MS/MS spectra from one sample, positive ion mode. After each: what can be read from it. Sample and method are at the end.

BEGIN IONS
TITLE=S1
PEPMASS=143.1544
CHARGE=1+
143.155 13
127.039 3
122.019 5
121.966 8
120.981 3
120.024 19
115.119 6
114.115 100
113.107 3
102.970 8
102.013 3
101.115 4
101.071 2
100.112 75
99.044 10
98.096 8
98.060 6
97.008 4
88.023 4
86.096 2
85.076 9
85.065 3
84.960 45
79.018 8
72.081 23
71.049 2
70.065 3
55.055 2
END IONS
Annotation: Ion C8H19N2+, likely [M+H]+ of C8H18N2; structure open. Confidence 0.84. Observed at 3.3 min.
Fragment ions: 143.155 precursor | 100.112 C6H14N+ loss of C2H5N | 98.096 C6H12N+ loss of C2H7N | 85.076 C4H9N2+ loss of C4H10 | 72.081 C4H10N+ loss of C4H9N

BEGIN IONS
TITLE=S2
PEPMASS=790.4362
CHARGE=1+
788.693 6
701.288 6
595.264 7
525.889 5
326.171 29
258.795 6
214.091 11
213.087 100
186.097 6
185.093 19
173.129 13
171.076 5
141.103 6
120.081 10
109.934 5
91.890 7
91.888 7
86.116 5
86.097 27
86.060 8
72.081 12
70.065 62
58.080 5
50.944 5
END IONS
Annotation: Ion C38H60N7O11+, likely [M+H]+ of C38H59N7O11; structure open. Confidence 0.88. Observed at 3.3 min.
Fragment ions: 595.264 C27H39N4O11+ | 213.087 C9H13N2O4+ | 185.093 C8H13N2O3+ | 173.129 C8H17N2O2+ | 171.076 C7H11N2O3+ | 141.103 C7H13N2O+ | 120.081 C8H10N+ | 86.097 C5H12N+ | 86.060 C4H8NO+ | 72.081 C4H10N+ | 70.065 C4H8N+

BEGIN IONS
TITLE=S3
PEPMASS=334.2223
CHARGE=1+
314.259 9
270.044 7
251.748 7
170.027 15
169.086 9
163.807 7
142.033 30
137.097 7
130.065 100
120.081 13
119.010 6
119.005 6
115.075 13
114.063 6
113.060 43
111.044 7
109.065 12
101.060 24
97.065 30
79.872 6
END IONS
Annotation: Best ion formula, uncertain: C16H32NO6+. Confidence 0.76. Observed at 3.5 min.
Fragment ions: 169.086 C9H13O3+ | 137.097 C9H13O+ | 115.075 C6H11O2+ | 113.060 C6H9O2+ | 111.044 C6H7O2+ | 109.065 C7H9O+ | 101.060 C5H9O2+ | 97.065 C6H9O+

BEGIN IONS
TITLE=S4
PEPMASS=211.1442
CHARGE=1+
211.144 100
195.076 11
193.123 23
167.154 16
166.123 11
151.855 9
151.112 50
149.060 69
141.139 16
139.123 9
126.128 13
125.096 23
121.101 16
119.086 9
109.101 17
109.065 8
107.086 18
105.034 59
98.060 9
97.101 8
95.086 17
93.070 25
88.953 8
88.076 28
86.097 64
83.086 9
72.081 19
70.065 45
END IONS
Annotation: Best ion formula, uncertain: C11H19N2O2+. Confidence 0.86. Observed at 3.3 min.
Fragment ions: 211.144 precursor | 167.154 C10H19N2+ loss of CO2 | 166.123 C10H16NO+ loss of CH3NO | 151.112 C10H15O+ loss of CH4N2O | 141.139 C8H17N2+ loss of C3H2O2 | 139.123 C8H15N2+ loss of C3H4O2 | 126.128 C8H16N+ loss of C3H3NO2 | 125.096 C8H13O+ loss of C3H6N2O | 121.101 C9H13+ loss of C2H6N2O2 | 119.086 C9H11+ loss of C2H8N2O2 | 109.101 C8H13+ | 109.065 C7H9O+ | 107.086 C8H11+ | 105.034 C7H5O+ | 98.060 C5H8NO+ | 97.101 C7H13+ | 95.086 C7H11+ | 93.070 C7H9+ | 88.076 C4H10NO+ | 86.097 C5H12N+ | 83.086 C6H11+ | 72.081 C4H10N+ | 70.065 C4H8N+

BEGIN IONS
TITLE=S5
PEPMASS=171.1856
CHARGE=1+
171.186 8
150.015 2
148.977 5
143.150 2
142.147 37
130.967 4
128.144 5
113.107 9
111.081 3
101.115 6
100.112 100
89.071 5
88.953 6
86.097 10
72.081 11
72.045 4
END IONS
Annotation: Ion C10H23N2+, likely [M+H]+ of C10H22N2; structure open. Confidence 0.89. Observed at 3.3 min.
Possible structures for C10H22N2 [M+H]+ (probability): N,N,N',N'-tetraethylethene-1,2-diamine, CCN(C=CN(CC)CC)CC, p=0.17 | other, p=0.83
Fragment ions: 171.186 precursor | 128.144 C8H18N+ loss of C2H5N | 113.107 C6H13N2+ loss of C4H10 | 100.112 C6H14N+ loss of C4H9N | 86.097 C5H12N+ loss of C5H11N | 72.081 C4H10N+ loss of C6H13N

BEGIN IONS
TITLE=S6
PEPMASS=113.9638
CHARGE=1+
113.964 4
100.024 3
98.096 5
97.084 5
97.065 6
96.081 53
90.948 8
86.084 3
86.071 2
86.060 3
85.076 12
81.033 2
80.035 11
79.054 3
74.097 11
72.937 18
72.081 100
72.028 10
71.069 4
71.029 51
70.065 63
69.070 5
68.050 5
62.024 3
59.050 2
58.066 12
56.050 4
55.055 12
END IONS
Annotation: No annotation. Observed at 3.4 min.

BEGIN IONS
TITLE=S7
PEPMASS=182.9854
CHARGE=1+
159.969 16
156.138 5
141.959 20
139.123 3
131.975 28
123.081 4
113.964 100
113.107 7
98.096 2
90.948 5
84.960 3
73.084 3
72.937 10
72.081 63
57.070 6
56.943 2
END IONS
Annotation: Probably not a sample metabolite as such: iron adduct ion, FeC5H7N2O2+. Confidence 0.82. Observed at 3.3 min.

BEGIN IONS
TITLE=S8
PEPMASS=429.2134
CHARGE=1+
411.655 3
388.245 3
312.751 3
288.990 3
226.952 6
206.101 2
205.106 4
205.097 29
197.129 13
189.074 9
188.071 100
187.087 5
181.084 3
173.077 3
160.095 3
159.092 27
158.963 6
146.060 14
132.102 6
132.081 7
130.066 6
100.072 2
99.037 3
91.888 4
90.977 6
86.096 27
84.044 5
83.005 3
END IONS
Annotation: Ion C22H29N4O5+, likely [M+H]+ of C22H28N4O5; structure open. Confidence 0.84. Observed at 3.3 min.
Possible structures (probability): CC(C)CC(NC(=O)C1CCC(=O)N1)C(=O)NC(Cc1c[nH]c2ccccc12)C(=O)O as [M+H]+ (in silico), p=0.07 | CC(C)CC(NC(=O)C(N)CCC(=O)O)C(=O)NC(Cc1c[nH]c2ccccc12)C(=O)O as [M+H-H2O]+, p=0.04 | other, p=0.89
Fragment ions: 205.097 C11H13N2O2+ | 197.129 C10H17N2O2+ | 188.071 C11H10NO2+ | 187.087 C11H11N2O+ | 159.092 C10H11N2+ | 146.060 C9H8NO+ | 132.102 C6H14NO2+ | 132.081 C9H10N+ | 130.066 C9H8N+ | 86.096 C5H12N+ | 84.044 C4H6NO+

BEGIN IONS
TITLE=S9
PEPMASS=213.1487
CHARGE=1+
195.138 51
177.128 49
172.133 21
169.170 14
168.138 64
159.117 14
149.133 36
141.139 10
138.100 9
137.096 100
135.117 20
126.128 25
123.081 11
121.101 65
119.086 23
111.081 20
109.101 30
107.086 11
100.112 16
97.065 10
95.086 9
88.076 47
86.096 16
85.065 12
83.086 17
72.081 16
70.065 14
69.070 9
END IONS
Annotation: Losses from the precursor: H2O to 195.138, 2 H2O to 177.128, 3 H2O to 159.117, CH2O2 + H2O to 149.133. Low-mass fragments fit 168.138 C10H18NO+, 149.133 C11H17+, 141.139 C8H17N2+, 137.096 C9H13O+, 135.117 C10H15+, 123.081 C8H11O+, 121.101 C9H13+, 111.081 C7H11O+, 109.101 C8H13+, 107.086 C8H11+, 95.086 C7H11+, 85.065 C5H9O+, 83.086 C6H11+, 69.070 C5H9+. Observed at 3.6 min.

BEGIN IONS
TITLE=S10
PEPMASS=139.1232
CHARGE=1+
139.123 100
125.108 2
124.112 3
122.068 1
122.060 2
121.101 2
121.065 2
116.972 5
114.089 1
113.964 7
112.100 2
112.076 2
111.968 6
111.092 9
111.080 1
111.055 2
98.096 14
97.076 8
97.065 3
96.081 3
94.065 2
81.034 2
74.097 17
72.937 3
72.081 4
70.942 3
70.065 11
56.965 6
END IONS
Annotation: Best ion formula, uncertain: C8H15N2+. This scan alone may not settle the call. Confidence 0.72. Observed at 3.6 min.
Fragment ions: 139.123 precursor | 125.108 C7H13N2+ loss of CH2 | 111.092 C6H11N2+ loss of C2H4 | 98.096 C6H12N+ loss of C2H3N | 97.076 C5H9N2+ loss of C3H6 | 96.081 C6H10N+ loss of C2H5N | 94.065 C6H8N+ loss of C2H7N | 74.097 C4H12N+ loss of C4H3N | 72.081 C4H10N+ loss of C4H5N | 70.065 C4H8N+ loss of C4H7N

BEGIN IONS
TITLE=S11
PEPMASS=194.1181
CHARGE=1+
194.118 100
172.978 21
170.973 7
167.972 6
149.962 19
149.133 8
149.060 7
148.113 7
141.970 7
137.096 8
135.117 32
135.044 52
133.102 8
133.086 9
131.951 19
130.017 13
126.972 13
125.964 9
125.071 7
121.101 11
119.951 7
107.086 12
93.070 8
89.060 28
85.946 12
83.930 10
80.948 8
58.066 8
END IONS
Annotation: Ion C11H16NO2+, likely [M+H]+ of C11H15NO2; structure open. This scan alone may not settle the call. Confidence 0.77. Observed at 3.7 min.
Possible structures for C11H15NO2 [M+H]+ (probability): 1,3-Benzodioxolylbutanamine, CCC(N)Cc1ccc2c(c1)OCO2, p=0.10 | CNC(C)Cc1cccc(C(=O)O)c1 (in silico), p=0.03 | CC(N)CCc1ccc2cc1OCO2, p=0.03 | other, p=0.84
Fragment ions: 194.118 precursor | 149.060 C9H9O2+ loss of C2H7N | 148.113 C10H14N+ loss of CH2O2 | 137.096 C9H13O+ loss of C2H3NO | 135.117 C10H15+ loss of CHNO2 | 135.044 C8H7O2+ loss of C3H9N | 133.102 C10H13+ loss of CH3NO2 | 121.101 C9H13+ loss of C2H3NO2 | 107.086 C8H11+ loss of C3H5NO2 | 93.070 C7H9+ | 58.066 C3H8N+

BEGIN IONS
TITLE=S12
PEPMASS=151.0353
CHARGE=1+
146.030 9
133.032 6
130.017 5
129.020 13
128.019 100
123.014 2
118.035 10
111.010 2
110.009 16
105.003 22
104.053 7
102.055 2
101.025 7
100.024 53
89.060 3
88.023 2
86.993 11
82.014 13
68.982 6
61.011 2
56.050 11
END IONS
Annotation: Probably not a sample metabolite as such: magnesium adduct ion, MgC5H7N2O2+. Confidence 0.79. Observed at 3.3 min.

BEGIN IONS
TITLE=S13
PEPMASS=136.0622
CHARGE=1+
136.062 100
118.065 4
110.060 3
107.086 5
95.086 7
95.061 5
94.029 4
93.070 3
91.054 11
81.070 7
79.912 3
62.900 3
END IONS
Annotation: Best ion formula, uncertain: C5H6N5+. Observed at 3.6 min.

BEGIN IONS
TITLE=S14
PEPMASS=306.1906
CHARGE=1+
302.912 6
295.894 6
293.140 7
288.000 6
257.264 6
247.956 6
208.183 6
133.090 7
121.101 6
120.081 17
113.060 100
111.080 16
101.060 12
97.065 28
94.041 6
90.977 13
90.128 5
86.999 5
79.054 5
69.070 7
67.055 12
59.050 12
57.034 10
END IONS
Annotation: Ion C14H28NO6+, likely [M+NH4]+ of C14H24O6; structure open. Confidence 0.83. Observed at 3.5 min.
Fragment ions: 121.101 C9H13+ | 113.060 C6H9O2+ | 111.080 C7H11O+ | 101.060 C5H9O2+ | 97.065 C6H9O+ | 79.054 C6H7+ | 69.070 C5H9+ | 67.055 C5H7+ | 59.050 C3H7O+ | 57.034 C3H5O+

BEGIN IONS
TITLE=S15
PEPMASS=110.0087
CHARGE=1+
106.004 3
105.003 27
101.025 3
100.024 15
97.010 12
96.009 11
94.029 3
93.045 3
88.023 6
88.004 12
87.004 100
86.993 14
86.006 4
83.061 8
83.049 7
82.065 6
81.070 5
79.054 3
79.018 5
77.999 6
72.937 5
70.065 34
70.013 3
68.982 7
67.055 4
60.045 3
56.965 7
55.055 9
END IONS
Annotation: Probably not a sample metabolite as such: magnesium adduct ion, MgC3H4NO2+. Confidence 0.94. Observed at 3.8 min.

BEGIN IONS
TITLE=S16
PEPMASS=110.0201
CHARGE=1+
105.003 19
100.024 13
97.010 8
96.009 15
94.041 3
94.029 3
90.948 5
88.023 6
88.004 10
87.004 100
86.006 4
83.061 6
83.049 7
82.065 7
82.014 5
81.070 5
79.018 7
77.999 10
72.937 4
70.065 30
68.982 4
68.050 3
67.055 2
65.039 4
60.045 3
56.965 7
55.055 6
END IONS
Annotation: Probably not a sample metabolite as such: magnesium adduct ion, MgC2H4N3O+. Confidence 0.91. Observed at 3.7 min.

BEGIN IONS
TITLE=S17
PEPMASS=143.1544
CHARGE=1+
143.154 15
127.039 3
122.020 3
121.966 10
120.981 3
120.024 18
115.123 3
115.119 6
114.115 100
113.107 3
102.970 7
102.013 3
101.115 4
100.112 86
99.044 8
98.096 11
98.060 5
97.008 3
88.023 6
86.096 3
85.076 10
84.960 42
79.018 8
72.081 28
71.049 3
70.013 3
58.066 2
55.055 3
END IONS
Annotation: Ion C8H19N2+, likely [M+H]+ of C8H18N2; structure open. Confidence 0.74. Observed at 3.6 min.
Fragment ions: 143.154 precursor | 100.112 C6H14N+ loss of C2H5N | 98.096 C6H12N+ loss of C2H7N | 85.076 C4H9N2+ loss of C4H10 | 72.081 C4H10N+ loss of C4H9N

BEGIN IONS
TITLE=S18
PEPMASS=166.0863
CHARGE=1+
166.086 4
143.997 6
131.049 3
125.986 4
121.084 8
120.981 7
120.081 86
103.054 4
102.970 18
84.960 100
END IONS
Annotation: The ion is C9H12NO2+. This scan alone may not settle the call. Much of the strong signal is not assigned to this ion. Observed at 3.3 min.

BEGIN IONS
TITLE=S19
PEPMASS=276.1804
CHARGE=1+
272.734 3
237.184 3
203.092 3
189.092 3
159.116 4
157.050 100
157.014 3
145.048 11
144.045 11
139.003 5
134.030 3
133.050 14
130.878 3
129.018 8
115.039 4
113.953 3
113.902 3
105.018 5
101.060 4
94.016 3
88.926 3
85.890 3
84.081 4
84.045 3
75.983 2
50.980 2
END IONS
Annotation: Best ion formula, uncertain: C13H26NO5+. This scan alone may not settle the call. Much of the strong signal is not assigned to this ion. Observed at 3.6 min.

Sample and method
Source: Neisseria mucosa
Mass spectrometer: Q Exactive
Preparation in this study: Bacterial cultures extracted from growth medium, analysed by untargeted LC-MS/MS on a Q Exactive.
Material: bacterial culture
Time: 72 h
Treatment: bile acids added
Strain: G000186165 | Neisseria mucosa C102
Dataset: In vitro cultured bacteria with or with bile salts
Keywords: Bile acids, Mono-culture
